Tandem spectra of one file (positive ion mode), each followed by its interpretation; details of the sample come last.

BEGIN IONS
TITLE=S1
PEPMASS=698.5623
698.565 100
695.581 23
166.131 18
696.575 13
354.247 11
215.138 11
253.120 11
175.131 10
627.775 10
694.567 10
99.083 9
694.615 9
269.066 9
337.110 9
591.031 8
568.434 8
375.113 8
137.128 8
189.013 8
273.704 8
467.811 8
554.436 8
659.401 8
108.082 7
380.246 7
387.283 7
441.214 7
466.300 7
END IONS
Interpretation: Best ion formula, uncertain: C44H74NO5+. What was isolated is the M+2 isotope of that ion. RT 7.1 min.

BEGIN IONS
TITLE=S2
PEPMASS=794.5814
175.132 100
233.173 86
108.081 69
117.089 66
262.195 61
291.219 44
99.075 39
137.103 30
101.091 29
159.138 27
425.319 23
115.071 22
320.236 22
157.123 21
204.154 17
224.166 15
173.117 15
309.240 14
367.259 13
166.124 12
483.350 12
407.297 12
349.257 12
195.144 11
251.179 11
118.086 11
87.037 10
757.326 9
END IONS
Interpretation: Fragments with one fitting formula: 118.086 C5H12NO2+, 108.081 C7H10N+. No formula scored well. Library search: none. RT 6.4 min.

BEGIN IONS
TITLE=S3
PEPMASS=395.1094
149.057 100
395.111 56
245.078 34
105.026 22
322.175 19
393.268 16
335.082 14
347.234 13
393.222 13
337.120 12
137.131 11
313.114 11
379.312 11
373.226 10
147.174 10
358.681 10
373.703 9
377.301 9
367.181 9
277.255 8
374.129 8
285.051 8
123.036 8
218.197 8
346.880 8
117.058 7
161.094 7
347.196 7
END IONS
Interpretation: Best ion formula, uncertain: C20H20NaO7+. RT 4.3 min.

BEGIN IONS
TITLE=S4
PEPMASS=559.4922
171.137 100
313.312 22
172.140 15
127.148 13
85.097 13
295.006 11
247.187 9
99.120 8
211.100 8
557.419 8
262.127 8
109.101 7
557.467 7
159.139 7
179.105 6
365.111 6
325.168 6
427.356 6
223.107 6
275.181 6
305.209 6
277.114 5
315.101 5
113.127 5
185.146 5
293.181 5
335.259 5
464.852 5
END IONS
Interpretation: Fragments with one fitting formula: 127.148 C9H19+, 109.101 C8H13+. No formula scored well. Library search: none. RT 6.2 min.

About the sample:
Source: Homo sapiens
Mass spectrometer: maXis
Clinical group: healthy
Material: skin
Title: DrugMetabolism
